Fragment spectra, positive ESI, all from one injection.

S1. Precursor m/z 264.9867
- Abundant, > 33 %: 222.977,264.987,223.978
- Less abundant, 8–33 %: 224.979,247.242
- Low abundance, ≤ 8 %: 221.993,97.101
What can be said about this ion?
Precursor loses C2H2O to 222.977. Formula: undetermined. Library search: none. Elutes at 83.1 min.

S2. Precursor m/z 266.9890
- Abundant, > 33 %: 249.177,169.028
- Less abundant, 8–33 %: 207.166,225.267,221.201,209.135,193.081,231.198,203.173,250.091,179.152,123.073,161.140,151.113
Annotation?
Likely inorganic or metal-containing ion. This scan alone may not settle the call. Estimated probability 0.78. Elutes at 83.1 min.

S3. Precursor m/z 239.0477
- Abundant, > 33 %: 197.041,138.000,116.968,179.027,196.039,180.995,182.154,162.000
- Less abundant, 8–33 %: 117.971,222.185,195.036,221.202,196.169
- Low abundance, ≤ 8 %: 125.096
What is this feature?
Precursor loses C2H4O2 to 179.027. Formula: undetermined. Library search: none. Elutes at 79.8 min.

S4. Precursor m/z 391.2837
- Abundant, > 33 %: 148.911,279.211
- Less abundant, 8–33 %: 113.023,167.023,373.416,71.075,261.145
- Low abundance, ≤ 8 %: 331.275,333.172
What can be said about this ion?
Best ion formula, uncertain: C24H39O4+. Much of the strong signal is not assigned to this ion. Elutes at 83.6 min.

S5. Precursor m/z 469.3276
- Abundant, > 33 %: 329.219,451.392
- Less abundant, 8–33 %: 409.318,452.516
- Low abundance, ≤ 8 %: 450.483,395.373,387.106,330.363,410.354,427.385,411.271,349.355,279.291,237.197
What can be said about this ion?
Best ion formula, uncertain: C28H46NaO4+. Another ion of the same compound would help confirm this. Elutes at 80.9 min.

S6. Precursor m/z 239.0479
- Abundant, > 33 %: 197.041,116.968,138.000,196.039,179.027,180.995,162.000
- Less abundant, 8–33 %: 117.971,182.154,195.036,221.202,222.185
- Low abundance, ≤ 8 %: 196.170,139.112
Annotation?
Precursor loses C2H4O2 to 179.027. Formula: undetermined. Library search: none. Elutes at 83.0 min.

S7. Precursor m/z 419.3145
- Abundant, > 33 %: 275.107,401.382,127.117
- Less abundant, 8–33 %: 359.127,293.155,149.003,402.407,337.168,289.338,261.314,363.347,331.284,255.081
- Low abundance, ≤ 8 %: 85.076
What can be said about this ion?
Best ion formula, uncertain: C26H43O4+. This scan alone may not settle the call. Much of the strong signal is not assigned to this ion. Elutes at 81.9 min.

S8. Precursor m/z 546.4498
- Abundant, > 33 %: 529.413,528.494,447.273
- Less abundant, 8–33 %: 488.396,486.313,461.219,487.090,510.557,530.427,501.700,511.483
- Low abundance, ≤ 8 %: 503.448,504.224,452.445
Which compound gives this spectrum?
Best ion formula, uncertain: C34H60NO4+. This scan alone may not settle the call. Much of the strong signal is not assigned to this ion. Elutes at 80.3 min.

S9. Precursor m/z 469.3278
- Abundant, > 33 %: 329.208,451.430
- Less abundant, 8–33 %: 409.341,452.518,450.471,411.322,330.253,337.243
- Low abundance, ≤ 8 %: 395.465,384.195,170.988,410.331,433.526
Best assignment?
Best ion formula, uncertain: C28H46NaO4+. Estimated probability 0.53. Elutes at 79.9 min.
Peak assignments: 411.322 C26H44NaO2+ loss of C2H2O2; 329.208 C19H30NaO3+

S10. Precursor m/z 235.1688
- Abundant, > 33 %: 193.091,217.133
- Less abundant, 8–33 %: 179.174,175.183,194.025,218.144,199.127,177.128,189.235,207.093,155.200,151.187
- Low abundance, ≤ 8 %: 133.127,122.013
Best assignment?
Best ion formula, uncertain: C15H23O2+. This scan alone may not settle the call. Much of the strong signal is not assigned to this ion. Elutes at 80.2 min.

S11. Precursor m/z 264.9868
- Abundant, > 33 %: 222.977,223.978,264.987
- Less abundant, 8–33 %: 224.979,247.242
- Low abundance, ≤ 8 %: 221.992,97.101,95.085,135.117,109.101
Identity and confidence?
Precursor loses C2H2O to 222.977. Formula: undetermined. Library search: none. Elutes at 81.1 min.

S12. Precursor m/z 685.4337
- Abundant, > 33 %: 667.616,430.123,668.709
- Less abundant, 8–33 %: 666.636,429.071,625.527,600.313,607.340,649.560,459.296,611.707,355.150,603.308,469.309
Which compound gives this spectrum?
Composition C42H63NaO4P+; not identified further. Another ion of the same compound would help confirm this. Elutes at 84.4 min.

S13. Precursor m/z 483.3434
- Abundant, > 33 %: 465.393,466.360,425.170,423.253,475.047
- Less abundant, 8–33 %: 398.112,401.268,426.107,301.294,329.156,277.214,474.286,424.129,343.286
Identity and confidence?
Best ion formula, uncertain: C29H48NaO4+. Another ion of the same compound would help confirm this. Much of the strong signal is not assigned to this ion. Elutes at 82.7 min.

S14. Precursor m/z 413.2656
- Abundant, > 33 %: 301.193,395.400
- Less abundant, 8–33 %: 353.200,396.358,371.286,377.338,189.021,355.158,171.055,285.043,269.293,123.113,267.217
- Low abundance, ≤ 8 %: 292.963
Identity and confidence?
Best ion formula, uncertain: C24H38NaO4+. Much of the strong signal is not assigned to this ion. Elutes at 80.8 min.

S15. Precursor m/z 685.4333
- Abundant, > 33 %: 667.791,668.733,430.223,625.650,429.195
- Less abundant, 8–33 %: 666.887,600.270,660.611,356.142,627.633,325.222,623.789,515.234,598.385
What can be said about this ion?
Composition C42H63NaO4P+; not identified further. Another ion of the same compound would help confirm this. Elutes at 81.2 min.

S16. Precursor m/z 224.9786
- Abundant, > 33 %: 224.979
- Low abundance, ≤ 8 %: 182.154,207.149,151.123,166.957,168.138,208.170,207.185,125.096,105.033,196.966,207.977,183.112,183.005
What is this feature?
Formula: undetermined. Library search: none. Elutes at 82.4 min.

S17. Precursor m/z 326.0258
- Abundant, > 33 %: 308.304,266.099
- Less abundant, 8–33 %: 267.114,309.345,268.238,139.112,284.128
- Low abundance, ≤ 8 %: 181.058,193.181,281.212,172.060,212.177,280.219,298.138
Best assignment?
Small ions: 172.060 C7H10NO4+. Formula: undetermined. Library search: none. Elutes at 80.1 min.

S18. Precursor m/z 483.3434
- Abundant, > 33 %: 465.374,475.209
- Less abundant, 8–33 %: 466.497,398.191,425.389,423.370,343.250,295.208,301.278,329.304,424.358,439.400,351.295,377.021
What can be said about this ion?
Best ion formula, uncertain: C29H48NaO4+. Another ion of the same compound would help confirm this. Much of the strong signal is not assigned to this ion. Elutes at 83.7 min.

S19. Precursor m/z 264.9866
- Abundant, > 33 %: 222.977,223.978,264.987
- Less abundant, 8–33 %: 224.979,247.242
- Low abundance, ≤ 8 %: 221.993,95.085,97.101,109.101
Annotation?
Precursor loses C2H2O to 222.977. Formula: undetermined. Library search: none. Elutes at 80.1 min.

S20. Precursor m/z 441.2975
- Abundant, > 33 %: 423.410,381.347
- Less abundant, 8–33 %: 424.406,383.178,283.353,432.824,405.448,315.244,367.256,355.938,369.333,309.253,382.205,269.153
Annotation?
Best ion formula, uncertain: C26H42NaO4+. Another ion of the same compound would help confirm this. Much of the strong signal is not assigned to this ion. Elutes at 81.8 min.

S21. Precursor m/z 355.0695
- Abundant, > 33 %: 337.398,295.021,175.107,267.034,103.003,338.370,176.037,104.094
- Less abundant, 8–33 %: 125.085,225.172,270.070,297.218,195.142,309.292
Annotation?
Likely siloxane background ion. This scan alone may not settle the call. Estimated probability 0.93. Elutes at 80.4 min.

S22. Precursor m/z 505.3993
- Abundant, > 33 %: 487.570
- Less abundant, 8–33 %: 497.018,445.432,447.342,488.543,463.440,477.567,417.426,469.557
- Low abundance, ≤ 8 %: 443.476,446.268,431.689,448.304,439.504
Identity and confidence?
Best ion formula, uncertain: C30H53N2O4+. This scan alone may not settle the call. Much of the strong signal is not assigned to this ion. Elutes at 81.1 min.

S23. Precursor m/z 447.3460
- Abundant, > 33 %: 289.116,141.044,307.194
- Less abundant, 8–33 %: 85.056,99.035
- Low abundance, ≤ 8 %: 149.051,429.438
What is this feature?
Best ion formula, uncertain: C28H47O4+. This scan alone may not settle the call. Much of the strong signal is not assigned to this ion. Elutes at 81.5 min.

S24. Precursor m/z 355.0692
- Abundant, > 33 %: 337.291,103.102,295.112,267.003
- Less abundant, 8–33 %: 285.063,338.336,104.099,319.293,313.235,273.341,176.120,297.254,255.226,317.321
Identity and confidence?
Likely siloxane background ion. This scan alone may not settle the call. Estimated probability 0.93. Elutes at 81.6 min.

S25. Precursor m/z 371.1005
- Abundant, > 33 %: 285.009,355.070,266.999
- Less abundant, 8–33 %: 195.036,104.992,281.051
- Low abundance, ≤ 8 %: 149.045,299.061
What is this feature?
Likely siloxane background ion. Estimated probability 0.95. Elutes at 83.5 min.

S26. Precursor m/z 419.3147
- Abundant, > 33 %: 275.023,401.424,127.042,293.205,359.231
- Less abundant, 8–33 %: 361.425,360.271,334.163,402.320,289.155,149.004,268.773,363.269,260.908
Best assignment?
Best ion formula, uncertain: C26H43O4+. Much of the strong signal is not assigned to this ion. Elutes at 84.4 min.

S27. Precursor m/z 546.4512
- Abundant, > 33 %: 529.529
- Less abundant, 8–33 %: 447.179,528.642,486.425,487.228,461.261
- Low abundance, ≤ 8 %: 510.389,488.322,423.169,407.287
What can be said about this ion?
Best ion formula, uncertain: C34H60NO4+. This scan alone may not settle the call. Much of the strong signal is not assigned to this ion. Elutes at 82.4 min.

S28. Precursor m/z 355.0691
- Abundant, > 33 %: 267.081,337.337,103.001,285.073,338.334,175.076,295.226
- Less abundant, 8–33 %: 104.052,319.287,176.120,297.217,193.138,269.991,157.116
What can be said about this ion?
Likely siloxane background ion. This scan alone may not settle the call. Estimated probability 0.93. Elutes at 82.6 min.

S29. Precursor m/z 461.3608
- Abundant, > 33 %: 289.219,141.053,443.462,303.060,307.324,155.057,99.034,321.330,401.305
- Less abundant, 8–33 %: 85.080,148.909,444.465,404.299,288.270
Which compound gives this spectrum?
Best ion formula, uncertain: C29H49O4+. This scan alone may not settle the call. Much of the strong signal is not assigned to this ion. Elutes at 81.0 min.

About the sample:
Sample origin: Homo sapiens
MS platform: LTQ Orbitrap Velos
Preparation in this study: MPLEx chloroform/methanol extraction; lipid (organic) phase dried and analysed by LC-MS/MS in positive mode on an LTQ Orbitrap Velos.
Time: 3 hours
Treatment: icMERS-CoV infection
Material: Calu-3 2B4 cells
Method: lipidomics, positive mode
Study: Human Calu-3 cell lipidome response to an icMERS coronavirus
